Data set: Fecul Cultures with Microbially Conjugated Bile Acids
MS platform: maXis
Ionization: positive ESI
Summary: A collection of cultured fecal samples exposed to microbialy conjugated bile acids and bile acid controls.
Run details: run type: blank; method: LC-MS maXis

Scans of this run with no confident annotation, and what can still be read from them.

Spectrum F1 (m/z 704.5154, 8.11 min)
564.508|10 <C32H71NO4P+>,563.504|11 <C36H67O4+>,454.287|6 <C21H45NO7P+>,435.255|7,361.255|7,295.114|6,294.279|10 <C19H36NO+>,271.114|7,253.106|7 <C13H17O5+>,209.071|6,197.072|6,187.036|7,184.070|100,181.040|7,137.053|12,123.077|10,123.039|7,93.065|6
Annotation?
Ion formula probably C38H75NO8P+. Confidence 0.75.

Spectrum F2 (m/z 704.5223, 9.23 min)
566.546|12 <C36H72NO3+>,564.505|15 <C32H71NO4P+>,563.496|31 <C36H67O4+>,407.258|6,345.159|9,329.154|5,325.163|7,323.143|8,269.136|9 <C14H21O5+>,267.115|8,265.095|6 <C14H18O3P+>,207.100|9 <C12H15O3+>,197.074|8,193.093|6,185.072|6,184.072|100,177.082|6,149.132|5 <C11H17+>
What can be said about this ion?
Ion formula probably C38H75NO8P+. Confidence 0.78.

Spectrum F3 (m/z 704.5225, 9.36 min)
605.546|6,564.498|13,563.503|21 <C36H67O4+>,449.334|6 <C24H50O5P+>,363.246|5,342.164|5 <C13H29NO7P+>,327.181|7,284.122|5 <C10H23NO6P+>,255.116|6 <C20H15+>,251.119|7,239.233|7 <C16H31O+>,237.108|10 <C13H17O4+>,189.004|5,185.077|5,184.072|100 <C5H15NO4P+>,164.078|8,151.147|7 <C11H19+>,137.055|8
Which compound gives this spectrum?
Ion formula probably C38H75NO8P+. Class: Glycerophospholipids. Confidence 0.75.

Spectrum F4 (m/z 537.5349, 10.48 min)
299.301|9 <C18H39N2O+>,295.152|4,293.139|5,284.297|3,283.282|16,282.277|100 <C18H36NO+>,281.292|15 <C18H37N2+>,277.097|5,251.126|6,237.105|4,223.090|3,209.073|5,205.079|3,195.099|3,181.085|6,179.069|3,167.065|4,137.053|9
Best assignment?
Ion formula probably C34H69N2O2+. This scan alone may not settle the call. Confidence 0.73.
Candidates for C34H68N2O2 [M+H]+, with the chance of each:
- 0.25 N-[2-(hexadecanoylamino)ethyl]hexadecanamide, CCCCCCCCCCCCCCCC(=O)NCCNC(=O)CCCCCCCCCCCCCCC
- 0.03 2-hexyl-N-[2-(2-hexyldecanoylamino)ethyl]decanamide, CCCCCCCCC(CCCCCC)C(=O)NCCNC(=O)C(CCCCCC)CCCCCCCC
- 0.72 not listed

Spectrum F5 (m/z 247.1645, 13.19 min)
161.048|6,151.090|6,148.088|25,124.085|100 <C6H10N3+>,121.068|5,107.057|10,94.038|6 <C4H4N3+>
Annotation?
Ion formula probably C12H19N6+. This scan alone may not settle the call. Confidence 0.90.

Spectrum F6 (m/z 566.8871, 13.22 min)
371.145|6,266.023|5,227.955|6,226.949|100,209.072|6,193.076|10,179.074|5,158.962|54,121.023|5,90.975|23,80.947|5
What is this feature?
Reads as inorganic or metal-containing ion. Confidence 0.80.

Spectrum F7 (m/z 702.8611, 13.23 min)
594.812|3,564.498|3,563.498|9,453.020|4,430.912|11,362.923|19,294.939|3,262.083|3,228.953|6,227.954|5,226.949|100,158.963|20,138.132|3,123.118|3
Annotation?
Likely salt cluster ion: C7H14O21P2Na9+. This scan alone may not settle the call. Confidence 0.75.

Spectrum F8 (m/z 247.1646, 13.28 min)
173.059|3,148.087|24,125.088|13,124.085|100 <C6H10N3+>,118.088|3,107.055|14
Which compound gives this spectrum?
Ion formula probably C12H19N6+. This scan alone may not settle the call. Confidence 0.87.
